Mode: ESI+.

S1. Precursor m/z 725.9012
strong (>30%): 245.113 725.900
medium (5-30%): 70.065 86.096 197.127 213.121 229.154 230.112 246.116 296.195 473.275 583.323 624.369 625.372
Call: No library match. Formula: undetermined. By mass alone: 86.096 C5H12N+, 70.065 C4H8N+. tR 6.9 min.

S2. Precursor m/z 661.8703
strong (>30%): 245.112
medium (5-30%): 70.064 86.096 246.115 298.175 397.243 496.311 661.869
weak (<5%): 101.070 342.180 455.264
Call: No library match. Formula: undetermined. By mass alone: 86.096 C5H12N+, 70.064 C4H8N+. tR 6.9 min.

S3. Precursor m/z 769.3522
strong (>30%): 769.351 [C39H50N6NaO9+ (precursor)]
medium (5-30%): 244.128 245.127 [C14H17N2O2+] 376.223 473.274 474.277 672.298
weak (<5%): 199.143 [C10H19N2O2+] 233.127 [C13H17N2O2+] 360.190 398.167 509.236 626.293 673.303
Call: C39H50N6NaO9+; most likely C39H50N6O9 as [M+Na]+. No structure assigned. A better scan would help confirm this. Confidence 0.76. tR 7.0 min.

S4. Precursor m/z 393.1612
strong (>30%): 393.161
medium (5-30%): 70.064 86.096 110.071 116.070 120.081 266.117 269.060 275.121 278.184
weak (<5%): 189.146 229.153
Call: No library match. Formula: undetermined. By mass alone: 120.081 C8H10N+, 116.070 C5H10NO2+, 86.096 C5H12N+, 70.064 C4H8N+. tR 7.0 min.

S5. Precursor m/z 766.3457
strong (>30%): 233.127 [C13H17N2O2+] 244.128 [C10H18N3O4+] 261.124 [C14H17N2O3+] 376.185 [C19H26N3O5+] 473.274 766.342 [C42H48N5O9+ (precursor)]
medium (5-30%): 70.065 [C4H8N+] 86.095 [C5H12N+] 229.151 234.131 245.129 360.190 [C19H26N3O4+] 474.277 747.368
Call: Tentative composition C42H48N5O9+. Confidence 0.51. tR 7.0 min.

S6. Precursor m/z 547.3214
strong (>30%): 130.049 [C5H8NO3+] 274.164 [C13H24NO5+]
medium (5-30%): 70.064 [C4H8N+] 112.039 [C5H6NO2+] 115.039 [C5H7O3+] 116.070 [C5H10NO2+] 127.111 [C8H15O+] 148.060 [C5H10NO4+] 150.075 [C5H12NO4+] 275.167 276.179 [C13H26NO5+]
Call: Tentative composition C26H47N2O10+. Confidence 0.83. tR 7.1 min.

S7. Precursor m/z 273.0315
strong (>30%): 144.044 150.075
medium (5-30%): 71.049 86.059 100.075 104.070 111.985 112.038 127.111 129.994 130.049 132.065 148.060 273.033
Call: [M+H]+ of C13H8N2O3S; best candidate, uncertain: Indolokine A5, O=C(O)c1csc(C(=O)c2c[nH]c3ccccc23)n1. tR 7.1 min.

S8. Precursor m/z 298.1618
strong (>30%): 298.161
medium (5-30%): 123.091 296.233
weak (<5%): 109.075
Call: Tentative composition C13H25NNaO5+. Another ion of the same compound would help confirm this. tR 7.1 min.

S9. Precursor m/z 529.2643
strong (>30%): 227.117 [C14H15N2O+] 255.112 [C15H15N2O2+] 283.107 [C16H15N2O3+]
medium (5-30%): 70.065 [C4H8N+] 130.064 [C9H8N+] 228.121 229.154 [C11H21N2O3+] 256.116 284.110 380.160 [C21H22N3O4+ (C6H15NO3 lost)] 381.163 511.252 [C27H35N4O6+ (H2O lost)]
Call: Tentative composition C27H37N4O7+. Another ion of the same compound would help confirm this. Confidence 0.55. tR 7.2 min.

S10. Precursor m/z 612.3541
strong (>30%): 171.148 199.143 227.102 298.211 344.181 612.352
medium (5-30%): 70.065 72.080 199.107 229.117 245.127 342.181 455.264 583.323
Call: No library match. Formula: undetermined. By mass alone: 72.080 C4H10N+, 70.065 C4H8N+. tR 7.2 min.

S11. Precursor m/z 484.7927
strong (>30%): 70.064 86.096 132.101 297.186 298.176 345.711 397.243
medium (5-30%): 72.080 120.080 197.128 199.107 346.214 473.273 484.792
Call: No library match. Formula: undetermined. By mass alone: 120.080 C8H10N+, 86.096 C5H12N+, 72.080 C4H10N+, 70.064 C4H8N+. tR 7.2 min.

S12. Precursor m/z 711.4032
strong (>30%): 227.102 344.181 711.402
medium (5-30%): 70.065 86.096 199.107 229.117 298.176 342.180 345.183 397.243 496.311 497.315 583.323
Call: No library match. Formula: undetermined. By mass alone: 86.096 C5H12N+, 70.065 C4H8N+. tR 7.2 min.

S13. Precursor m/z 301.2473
strong (>30%): 84.080 [C5H10N+] 129.102 [C6H13N2O+ (C10H20O2 lost)] 301.248 [C16H33N2O3+ (precursor)]
medium (5-30%): 85.083 130.085 [C6H12NO2+ (C10H21NO lost)] 147.112 [C6H15N2O2+ (C10H18O lost)] 283.237 [C16H31N2O2+ (H2O lost)]
Call: [M+H]+ of C16H32N2O3; best candidate, uncertain: Lys-C10:0, CCCCCCCCCC(=O)NC(CCCCN)C(=O)O. Likely class: Carboxylic acids and derivatives. Confidence 0.66. tR 7.2 min.
Possible structures for C16H32N2O3 [M+H]+ (probability): Lys-C10:0, CCCCCCCCCC(=O)NC(CCCCN)C(=O)O (0.66); other (0.34)

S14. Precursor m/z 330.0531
strong (>30%): 144.044 [C9H6NO+ (C6H6N2O3S lost)]
medium (5-30%): 111.984 [C4H2NOS+] 141.011 [C5H5N2OS+ (C10H7NO3 lost)] 145.047 187.016 273.032 [C13H9N2O3S+ (C2H3NO lost)] 284.048 [C14H10N3O2S+ (CH2O2 lost)] 330.053 [C15H12N3O4S+ (precursor)]
Call: Likely Indolokine A3, O=C(O)CNC(=O)c1csc(C(=O)c2c[nH]c3ccccc23)n1 (C15H11N3O4S, [M+H]+). Likely class: Carboxylic acids and derivatives. Confidence 0.79. tR 7.3 min.
Possible structures for C15H11N3O4S [M+H]+ (probability): Indolokine A3, O=C(O)CNC(=O)c1csc(C(=O)c2c[nH]c3ccccc23)n1 (0.79); other (0.21)

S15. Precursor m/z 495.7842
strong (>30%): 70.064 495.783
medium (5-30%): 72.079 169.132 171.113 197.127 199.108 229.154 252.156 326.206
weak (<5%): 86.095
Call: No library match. Formula: undetermined. By mass alone: 86.095 C5H12N+, 70.064 C4H8N+. tR 7.3 min.

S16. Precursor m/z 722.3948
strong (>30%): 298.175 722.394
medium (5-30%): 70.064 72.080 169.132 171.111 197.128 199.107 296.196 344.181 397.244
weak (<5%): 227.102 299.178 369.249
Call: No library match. Formula: undetermined. By mass alone: 72.080 C4H10N+, 70.064 C4H8N+. tR 7.3 min.

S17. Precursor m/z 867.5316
strong (>30%): 197.128 [C10H17N2O2+] 296.196 [C15H26N3O3+] 473.275 867.531 [C45H71N8O9+ (precursor)]
medium (5-30%): 70.064 [C4H8N+] 169.133 [C9H17N2O+] 245.127 [C14H17N2O2+] 297.199 360.191 367.270 376.222 393.249 395.264 474.278
Call: Tentative composition C45H71N8O9+. Confidence 0.66. tR 7.3 min.

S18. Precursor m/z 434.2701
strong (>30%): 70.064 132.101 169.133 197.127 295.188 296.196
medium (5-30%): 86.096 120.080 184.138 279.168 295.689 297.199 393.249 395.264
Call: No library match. Formula: undetermined. By mass alone: 169.133 C9H17N2O+, 120.080 C8H10N+, 86.096 C5H12N+, 70.064 C4H8N+. tR 7.4 min.

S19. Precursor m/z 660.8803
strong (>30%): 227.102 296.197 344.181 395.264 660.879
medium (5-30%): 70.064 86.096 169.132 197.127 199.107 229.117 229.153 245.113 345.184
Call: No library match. Formula: undetermined. By mass alone: 86.096 C5H12N+, 70.064 C4H8N+. tR 7.4 min.

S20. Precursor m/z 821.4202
strong (>30%): 337.223 821.419 [C41H57N8O10+ (precursor)]
medium (5-30%): 70.065 [C4H8N+] 155.081 [C7H11N2O2+] 183.148 [C10H19N2O+] 185.091 [C8H13N2O3+] 200.139 [C9H18N3O2+] 213.086 [C9H13N2O4+] 252.133 [C12H18N3O3+] 263.138 [C14H19N2O3+] 360.191 365.217 429.212 457.208
Call: C41H57N8O10+; most likely C41H56N8O10 as [M+H]+. No structure assigned. A better scan would help confirm this. Confidence 0.79. tR 7.4 min.

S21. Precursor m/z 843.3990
strong (>30%): 843.397 [C41H56N8NaO10+ (precursor)]
medium (5-30%): 771.416
weak (<5%): 70.064 [C4H8N+] 229.153 [C11H21N2O3+] 263.137 [C14H19N2O3+] 360.191 772.416 840.971 841.471
Call: C41H56N8NaO10+; most likely C41H56N8O10 as [M+Na]+. No structure assigned. Another ion of the same compound would help confirm this. Confidence 0.85. tR 7.5 min.

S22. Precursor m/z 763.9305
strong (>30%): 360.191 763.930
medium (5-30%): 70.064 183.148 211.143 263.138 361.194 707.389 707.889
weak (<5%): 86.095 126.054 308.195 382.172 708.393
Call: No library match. Formula: undetermined. By mass alone: 86.095 C5H12N+, 70.064 C4H8N+. tR 7.5 min.

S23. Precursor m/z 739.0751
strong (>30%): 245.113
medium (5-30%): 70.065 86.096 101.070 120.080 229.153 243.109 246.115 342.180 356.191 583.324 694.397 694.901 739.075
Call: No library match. Formula: undetermined. By mass alone: 120.080 C8H10N+, 101.070 C4H9N2O+, 86.096 C5H12N+, 70.065 C4H8N+. tR 7.5 min.

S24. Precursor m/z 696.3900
strong (>30%): 200.139 [C9H18N3O2+] 245.112
medium (5-30%): 70.064 [C4H8N+] 72.080 [C4H10N+] 86.096 [C5H12N+] 228.133 [C10H18N3O3+] 229.154 [C11H21N2O3+] 246.116 342.181 455.266 583.323 630.371 630.871 696.389 [C32H54N7O10+ (precursor)]
Call: Tentative composition C32H54N7O10+. A better scan would help confirm this. Confidence 0.65. tR 7.6 min.

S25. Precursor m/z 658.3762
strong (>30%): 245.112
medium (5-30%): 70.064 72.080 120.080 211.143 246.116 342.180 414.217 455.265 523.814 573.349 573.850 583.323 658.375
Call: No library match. Formula: undetermined. By mass alone: 120.080 C8H10N+, 72.080 C4H10N+, 70.064 C4H8N+. tR 7.6 min.

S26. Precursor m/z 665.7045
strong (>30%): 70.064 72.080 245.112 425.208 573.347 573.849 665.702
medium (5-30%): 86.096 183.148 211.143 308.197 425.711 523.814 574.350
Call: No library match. Formula: undetermined. By mass alone: 86.096 C5H12N+, 72.080 C4H10N+, 70.064 C4H8N+. tR 7.6 min.

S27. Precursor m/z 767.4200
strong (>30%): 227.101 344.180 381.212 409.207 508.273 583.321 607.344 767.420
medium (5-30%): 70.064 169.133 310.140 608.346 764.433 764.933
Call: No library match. Formula: undetermined. By mass alone: 70.064 C4H8N+. tR 7.7 min.

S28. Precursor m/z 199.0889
strong (>30%): 169.042 [C7H9N2OS+ (C2H6 lost)] 197.128 199.089 [C9H15N2OS+ (precursor)]
medium (5-30%): 70.065 [C4H8N+ (C5H7NOS lost)] 72.080 [C4H10N+ (C5H5NOS lost)] 108.080 [C7H10N+ (C2H5NOS lost)] 129.048 [C5H9N2S+ (C4H6O lost)] 152.017 170.044 184.066 [C8H12N2OS+•]
weak (<5%): 98.059 [C5H8NO+ (C4H7NS lost)]
Call: C9H15N2OS+; most likely C9H14N2OS as [M+H]+. No structure assigned. Confidence 0.77. tR 7.7 min.

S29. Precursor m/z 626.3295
strong (>30%): 183.148 [C10H19N2O+] 273.133 326.207
medium (5-30%): 70.064 [C4H8N+] 116.070 [C5H10NO2+] 188.044 [C9H6N3O2+] 211.143 [C11H19N2O2+] 229.154 [C11H21N2O3+] 274.137 301.129 [C15H17N4O3+] 327.210 398.181 [C20H24N5O4+] 511.264 626.328 [C31H44N7O7+ (precursor)]
Call: C31H44N7O7+; most likely C31H43N7O7 as [M+H]+. No structure assigned. Confidence 0.75. tR 7.9 min.

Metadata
Source: Burkholderia
Instrument: impact
Medium: LB
Time: 48 h
Strain: Burkholderia cenocepacia K56-2
Extract: solid-phase extraction
Dataset: Burkholderia trimethoprim LB
